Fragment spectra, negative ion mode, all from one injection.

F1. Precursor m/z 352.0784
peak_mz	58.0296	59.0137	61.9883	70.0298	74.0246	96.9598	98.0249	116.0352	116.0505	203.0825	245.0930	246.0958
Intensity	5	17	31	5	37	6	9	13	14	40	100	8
Formula candidates: C14H14N3O8- 0.53. Under C14H14N3O8-: main product ions: 245.0930 C13H13N2O3-, 203.0825 C11H11N2O2-, 116.0505 C8H6N-, 116.0352 C4H6NO3-, 98.0249 C4H4NO2-, 74.0246 C2H4NO2-, 70.0298 C3H4NO-, 59.0137 C2H3O2-, 58.0296 C2H4NO-. Energy setting: 27.5.

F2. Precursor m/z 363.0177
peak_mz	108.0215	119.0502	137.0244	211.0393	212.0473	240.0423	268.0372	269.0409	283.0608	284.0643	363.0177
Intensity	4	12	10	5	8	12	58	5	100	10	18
Likely formula C16H12O8S ([M-H]-, ion C16H11O8S-). Energy setting: 27.5.

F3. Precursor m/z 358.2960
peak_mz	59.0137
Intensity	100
ann	C2H3O2-
Likely formula C20H41NO4 ([M-H]-, ion C20H40NO4-). (p = 0.79). Energy setting: 27.5.

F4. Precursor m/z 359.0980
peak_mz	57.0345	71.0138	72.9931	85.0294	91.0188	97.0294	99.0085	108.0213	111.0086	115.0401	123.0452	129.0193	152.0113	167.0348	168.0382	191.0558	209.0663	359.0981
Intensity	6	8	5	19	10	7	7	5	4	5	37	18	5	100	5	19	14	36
ann	C3H5O-	C3H3O2-	C2HO3-	C4H5O2-	-	C5H5O2-	C4H3O3-	-	C5H3O3-	C5H7O3-	C7H7O2-	C5H5O4-	-	C8H7O4-	-	C7H11O6-	C7H13O7-	C15H19O10- precursor
Best ion formula, uncertain: C15H19O10-. (p = 0.88). Energy setting: 27.5.

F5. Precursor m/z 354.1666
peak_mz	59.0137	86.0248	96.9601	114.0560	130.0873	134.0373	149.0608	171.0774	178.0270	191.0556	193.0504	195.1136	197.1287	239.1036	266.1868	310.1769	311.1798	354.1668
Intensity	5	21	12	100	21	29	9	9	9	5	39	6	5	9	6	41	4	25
Losses from the precursor: CO2 to 310.1769. By mass alone: 171.0774 C7H11N2O3-, 130.0873 C6H12NO2-, 114.0560 C5H8NO2-, 86.0248 C3H4NO2-, 59.0137 C2H3O2-. Formula candidates: C16H24N3O6- 0.20. Energy setting: 27.5.

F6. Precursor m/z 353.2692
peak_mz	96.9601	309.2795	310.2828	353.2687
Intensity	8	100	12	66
Likely formula C21H38O4 ([M-H]-, ion C21H37O4-). Energy setting: 27.5.

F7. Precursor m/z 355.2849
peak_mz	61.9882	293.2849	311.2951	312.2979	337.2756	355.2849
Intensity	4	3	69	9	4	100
Likely formula C21H40O4 ([M-H]-, ion C21H39O4-). Energy setting: 27.5.

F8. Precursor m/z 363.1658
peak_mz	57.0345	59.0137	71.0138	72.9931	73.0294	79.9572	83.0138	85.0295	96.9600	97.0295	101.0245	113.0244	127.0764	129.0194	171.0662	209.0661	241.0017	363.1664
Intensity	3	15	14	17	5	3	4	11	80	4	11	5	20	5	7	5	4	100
ann	C3H5O-	C2H3O2-	C3H3O2-	C2HO3-	C3H5O2-	-	C4H3O2-	C4H5O2-	-	C5H5O2-	C4H5O3-	C5H5O3-	C7H11O2-	C5H5O4-	C8H11O4-	-	-	C16H27O9- precursor
Best ion formula, uncertain: C16H27O9-. (p = 0.80). Energy setting: 27.5.
Chance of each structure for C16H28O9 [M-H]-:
Patriridoside F, CC1C(O)OCC2C1CC(O)C2(C)OC1OC(CO)C(O)C(O)C1O (0.14)
other (0.86)

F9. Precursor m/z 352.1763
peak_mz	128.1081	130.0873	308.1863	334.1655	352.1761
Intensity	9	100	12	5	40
ann	C7H14NO-	C6H12NO2-	C17H26NO4- (loss of CO2)	-	C18H26NO6- precursor
Tentatively CCC(C)C(NC(=O)CC1CCC(=O)C1CC=CCC(=O)O)C(=O)O or a related isomer (C18H27NO6, [M-H]-). Likely class: Carboxylic acids and derivatives. (p = 0.51). Energy setting: 27.5.
Chance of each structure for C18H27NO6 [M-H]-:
CCC(C)C(NC(=O)CC1CCC(=O)C1CC=CCC(=O)O)C(=O)O (0.37)
other (0.63)

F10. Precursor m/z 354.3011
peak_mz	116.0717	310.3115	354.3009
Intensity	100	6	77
ann	C5H10NO2-	C20H40NO- (loss of CO2)	C21H40NO3- precursor
Tentatively N-Palmitoyl valine, CCCCCCCCCCCCCCCC(=O)NC(C(=O)O)C(C)C or a related isomer (C21H41NO3, [M-H]-). Likely class: Carboxylic acids and derivatives. (p = 0.64). Energy setting: 27.5.
Chance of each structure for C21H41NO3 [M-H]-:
N-Palmitoyl valine, CCCCCCCCCCCCCCCC(=O)NC(C(=O)O)C(C)C (0.64)
2-(hexadecanoylamino)pentanoic acid, CCCCCCCCCCCCCCCC(=O)NC(CCC)C(=O)O (0.06)
other (0.30)

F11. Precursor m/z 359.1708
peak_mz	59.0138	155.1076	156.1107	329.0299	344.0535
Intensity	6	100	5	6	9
ann	C2H3O2-	C9H15O2-	-	-	-
Best ion formula, uncertain: C17H27O8-. (p = 0.78). Energy setting: 27.5.

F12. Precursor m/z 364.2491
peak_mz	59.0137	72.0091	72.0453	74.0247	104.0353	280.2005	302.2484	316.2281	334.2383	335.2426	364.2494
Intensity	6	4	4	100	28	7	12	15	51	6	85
ann	C2H3O2-	C2H2NO2-	C3H6NO-	C2H4NO2-	C3H6NO3-	-	-	C20H30NO2- (loss of CH4O2)	C20H32NO3- (loss of CH2O)	-	C21H34NO4- precursor
A weak lead: FA 18:3 amide of serine, C21H35NO4, [M-H]-. (p = 0.65). Energy setting: 27.5.

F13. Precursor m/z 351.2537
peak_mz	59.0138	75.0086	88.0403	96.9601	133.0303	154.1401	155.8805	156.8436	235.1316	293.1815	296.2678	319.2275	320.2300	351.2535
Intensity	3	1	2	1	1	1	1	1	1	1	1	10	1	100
ann	C2H3O2-	C2H3O3-	-	-	C8H5O2-	-	-	-	-	-	-	C20H31O3- (loss of CH4O)	-	C21H35O4- precursor
Likely formula C21H36O4 ([M-H]-, ion C21H35O4-). (p = 0.73). Energy setting: 27.5.

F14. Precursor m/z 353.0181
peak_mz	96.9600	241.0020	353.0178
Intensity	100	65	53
ann	HO4S-	C6H9O8S-	C11H13O11S- precursor
Best ion formula, uncertain: C11H13O11S-. (p = 0.75). Energy setting: 27.5.

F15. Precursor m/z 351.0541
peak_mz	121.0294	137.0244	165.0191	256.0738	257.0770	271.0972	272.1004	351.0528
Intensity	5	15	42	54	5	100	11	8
ann	C7H5O2-	C7H5O3-	C8H5O4-	C15H12O4-•	-	C16H15O4- (loss of SO3)	-	C16H15O7S- precursor
Likely formula C16H16O7S ([M-H]-, ion C16H15O7S-). (p = 0.83). Energy setting: 27.5.

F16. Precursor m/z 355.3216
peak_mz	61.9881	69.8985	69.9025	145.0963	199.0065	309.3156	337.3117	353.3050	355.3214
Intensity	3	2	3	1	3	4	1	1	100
The ion is C22H43O3-. Energy setting: 27.5.

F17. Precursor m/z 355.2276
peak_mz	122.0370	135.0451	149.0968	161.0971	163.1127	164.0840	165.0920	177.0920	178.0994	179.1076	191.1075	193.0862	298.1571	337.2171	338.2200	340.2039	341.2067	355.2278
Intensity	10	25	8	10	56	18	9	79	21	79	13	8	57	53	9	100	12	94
ann	-	C8H7O2-	C10H13O-	C11H13O-	C11H15O-	C10H12O2-•	C10H13O2-	C11H13O2-	C11H14O2-•	C11H15O2-	C12H15O2-	-	C19H22O3-•	C23H29O2- (loss of H2O)	-	-	-	C23H31O3- precursor
Likely formula C23H32O3 ([M-H]-, ion C23H31O3-). (p = 0.99). Energy setting: 27.5.

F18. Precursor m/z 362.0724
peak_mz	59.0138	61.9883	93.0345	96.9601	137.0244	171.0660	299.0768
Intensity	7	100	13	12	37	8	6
By mass alone: 137.0244 C7H5O3-, 93.0345 C6H5O-, 59.0138 C2H3O2-. Possible markers: 137.0244 (hydroxybenzoate). Energy setting: 27.5.

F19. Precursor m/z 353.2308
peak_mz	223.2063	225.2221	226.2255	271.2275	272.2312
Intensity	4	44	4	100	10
Unassigned. Energy setting: 27.5.

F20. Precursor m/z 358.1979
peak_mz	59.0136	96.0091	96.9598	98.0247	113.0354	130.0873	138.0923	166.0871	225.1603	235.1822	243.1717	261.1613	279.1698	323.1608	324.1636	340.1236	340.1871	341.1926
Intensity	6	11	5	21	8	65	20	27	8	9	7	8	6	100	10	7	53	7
The ion is C16H28N3O6-. Energy setting: 27.5.

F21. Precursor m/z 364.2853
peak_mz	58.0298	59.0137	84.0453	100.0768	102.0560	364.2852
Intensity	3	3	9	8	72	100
ann	C2H4NO-	C2H3O2-	C4H6NO-	C5H10NO-	C4H8NO2-	C22H38NO3- precursor
A weak lead: FA 18:2 amide of gamma-aminobutyric acid, C22H39NO3, [M-H]-. (p = 0.67). Energy setting: 27.5.

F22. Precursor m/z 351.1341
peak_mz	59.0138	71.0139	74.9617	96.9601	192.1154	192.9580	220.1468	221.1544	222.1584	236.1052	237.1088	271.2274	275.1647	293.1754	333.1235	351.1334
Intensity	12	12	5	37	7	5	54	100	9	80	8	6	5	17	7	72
By mass alone: 71.0139 C3H3O2-, 59.0138 C2H3O2-. Energy setting: 27.5.

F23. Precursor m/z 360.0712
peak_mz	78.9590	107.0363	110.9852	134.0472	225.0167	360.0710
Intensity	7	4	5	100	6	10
ann	O3P- metaphosphate	C4H3N4-	CH4O4P-	C5H4N5- deprotonated adenine	-	C11H15N5O7P- precursor
[M-H]- of C11H16N5O7P, probably COP(=O)(O)OCC1OC(n2cnc3c(N)ncnc32)C(O)C1O. Likely class: Purine nucleotides. (p = 0.71). Energy setting: 27.5.
Chance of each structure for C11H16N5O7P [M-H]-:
COP(=O)(O)OCC1OC(n2cnc3c(N)ncnc32)C(O)C1O (0.71)
COP(=O)(O)OC1C(CO)OC(n2cnc3c(N)ncnc32)C1O (0.03)
other (0.26)

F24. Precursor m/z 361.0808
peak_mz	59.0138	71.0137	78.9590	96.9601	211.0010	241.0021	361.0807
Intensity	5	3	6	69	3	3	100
By mass alone: 59.0138 C2H3O2-. Formula candidates: C11H21O11S- 0.15. Energy setting: 27.5.

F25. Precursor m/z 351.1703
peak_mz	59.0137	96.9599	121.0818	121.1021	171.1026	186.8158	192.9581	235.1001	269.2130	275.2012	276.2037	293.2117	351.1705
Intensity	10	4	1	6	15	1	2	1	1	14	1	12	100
By mass alone: 171.1026 C9H15O3-, 121.1021 C9H13-, 59.0137 C2H3O2-. Energy setting: 27.5.

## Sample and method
Study organism: Bassia scoparia
Acquired on: Q Exactive
Dataset: Reference metabolome of Bassia scoparia, several tissues, redundant spectra removed
